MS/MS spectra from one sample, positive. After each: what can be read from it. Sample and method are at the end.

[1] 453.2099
++++ (50-100%): 291.157 [C15H24NaO4+] | +++ (20-50%): 453.208 [precursor] | ++ (5-20%): 163.073 [C8H12NaO2+] 203.104 [C11H16NaO2+] 273.146 [C15H22NaO3+] 315.120 | + (0-5%): 93.031 195.099 209.115 239.125 255.135 283.094 345.132 359.146 391.171
ID: Best ion formula, uncertain: C21H34NaO9+. Retention time: 5.1 min.

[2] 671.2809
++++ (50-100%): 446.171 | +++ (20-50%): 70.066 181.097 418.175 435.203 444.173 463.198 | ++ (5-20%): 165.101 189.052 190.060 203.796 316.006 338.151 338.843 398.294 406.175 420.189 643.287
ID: Neutral losses: CO to 643.287. Low-mass fragments fit 70.066 C4H8N+. Often a marker: 70.066 (proline immonium); isomers are possible. Retention time: 5.2 min.

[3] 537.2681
++++ (50-100%): 375.214 [C20H32NaO5+] 537.267 [precursor] | +++ (20-50%): 177.089 [C9H14NaO2+] | ++ (5-20%): 203.104 [C11H16NaO2+] 205.084 [C10H14NaO3+] 269.151 [C16H22NaO2+] 339.193 [C20H28NaO3+] 357.204 [C20H30NaO4+] | + (0-5%): 69.986 234.803 337.093 337.203 460.023
ID: C26H42NaO10+; most likely C26H42O10 as [M+Na]+. No structure assigned. Likely class: Prenol lipids. Retention time: 5.2 min.

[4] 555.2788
++++ (50-100%): 393.224 [C20H34NaO6+] 555.277 [precursor] | +++ (20-50%): 163.039 [C9H7O3+] | ++ (5-20%): 126.966 337.070 337.107 417.298 518.980
ID: C26H44NaO11+; most likely C26H44O11 as [M+Na]+. No structure assigned. A better scan would help confirm this. Retention time: 5.2 min.

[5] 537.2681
++++ (50-100%): 375.214 [C20H32NaO5+] 537.270 [precursor] | ++ (5-20%): 177.089 [C9H14NaO2+] 205.084 [C10H14NaO3+] 269.152 357.204 [C20H30NaO4+] | + (0-5%): 203.105 240.980 339.192
ID: C26H42NaO10+; most likely C26H42O10 as [M+Na]+. No structure assigned. Likely class: Prenol lipids. Retention time: 5.2 min.

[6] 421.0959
++++ (50-100%): 161.060 [C10H9O2+] 291.101 [C19H15O3+] | +++ (20-50%): 137.060 [C8H9O2+] 323.127 [C20H19O4+ (loss of H2O4S)] | ++ (5-20%): 199.075 [C13H11O2+] 259.075 [C18H11O2+] 260.083 292.110 | + (0-5%): 62.000 62.003 114.857 133.065 [C9H9O+] 147.071 175.076 [C11H11O2+] 186.778 263.106 [C18H15O2+] 276.078 293.898 387.197
ID: Best ion formula, uncertain: C20H21O8S+. Retention time: 5.2 min.

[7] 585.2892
++++ (50-100%): 363.089 [C12H20NaO11+] 365.105 [C12H22NaO11+] 585.288 [precursor] | + (0-5%): 70.059 87.962 90.944 207.064 229.049 327.059 423.090
ID: Best ion formula, uncertain: C27H46NaO12+. Likely class: Prenol lipids. Retention time: 5.2 min.

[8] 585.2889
++++ (50-100%): 363.089 [C12H20NaO11+] 365.105 [C12H22NaO11+] 585.288 [precursor] | + (0-5%): 188.139 229.048 330.653
ID: Best ion formula, uncertain: C27H46NaO12+. Likely class: Prenol lipids. Retention time: 5.2 min.

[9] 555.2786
++++ (50-100%): 555.278 [precursor] | +++ (20-50%): 335.095 [C11H20NaO10+] | ++ (5-20%): 163.039 [C9H7O3+] 333.080 [C11H18NaO10+] 393.226 [C20H34NaO6+] | + (0-5%): 55.082 370.669 412.112 518.133
ID: C26H44NaO11+; most likely C26H44O11 as [M+Na]+. No structure assigned. Retention time: 5.2 min.

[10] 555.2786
++++ (50-100%): 555.276 [precursor] | +++ (20-50%): 163.039 [C9H7O3+] 335.094 [C11H20NaO10+] 393.224 [C20H34NaO6+] | ++ (5-20%): 333.077 347.044
ID: C26H44NaO11+; most likely C26H44O11 as [M+Na]+. No structure assigned. A better scan would help confirm this. Retention time: 5.3 min.

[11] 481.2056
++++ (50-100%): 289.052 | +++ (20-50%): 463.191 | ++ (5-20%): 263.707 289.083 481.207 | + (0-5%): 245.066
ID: Best ion formula, uncertain: C24H33O10+. A better scan would help confirm this. Some main peaks are unassigned, so the spectrum may be mixed. Retention time: 5.3 min.

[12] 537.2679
++++ (50-100%): 375.214 [C20H32NaO5+] 537.266 [precursor] | +++ (20-50%): 357.204 [C20H30NaO4+] | ++ (5-20%): 359.219 [C20H32NaO4+] | + (0-5%): 58.943 88.076 203.052 [C6H12NaO6+] 269.151 [C16H22NaO2+] 286.990 295.030 337.097 445.719 491.181 491.832
ID: C26H42NaO10+; most likely C26H42O10 as [M+Na]+. No structure assigned. Likely class: Prenol lipids. Retention time: 5.3 min.

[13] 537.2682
++++ (50-100%): 375.214 [C20H32NaO5+] 537.267 [precursor] | ++ (5-20%): 177.089 [C9H14NaO2+] 205.083 [C10H14NaO3+] 357.206 367.137 [C16H24NaO8+] | + (0-5%): 70.039 130.035 203.103 204.960 237.193 332.677 518.610
ID: C26H42NaO10+; most likely C26H42O10 as [M+Na]+. No structure assigned. Likely class: Prenol lipids. Retention time: 5.4 min.

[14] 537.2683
++++ (50-100%): 375.213 [C20H32NaO5+] 537.266 [precursor] | +++ (20-50%): 357.203 [C20H30NaO4+] | ++ (5-20%): 147.044 [C9H7O2+] 177.089 [C9H14NaO2+] 203.054 [C6H12NaO6+] | + (0-5%): 207.117 318.832 355.170 359.216 367.138
ID: C26H42NaO10+; most likely C26H42O10 as [M+Na]+. No structure assigned. Likely class: Prenol lipids. Retention time: 5.4 min.

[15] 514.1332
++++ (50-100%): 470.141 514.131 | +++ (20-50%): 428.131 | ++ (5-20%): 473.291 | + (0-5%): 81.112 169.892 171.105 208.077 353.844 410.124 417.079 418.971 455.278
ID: Candidate ion formulas, none certain: C23H25NNaO11+ 0.26. Neutral losses: C3H2O3 to 428.131. Retention time: 5.4 min.

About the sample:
Species: Siderasis fuscata
Instrument: Orbitrap Fusion
Sample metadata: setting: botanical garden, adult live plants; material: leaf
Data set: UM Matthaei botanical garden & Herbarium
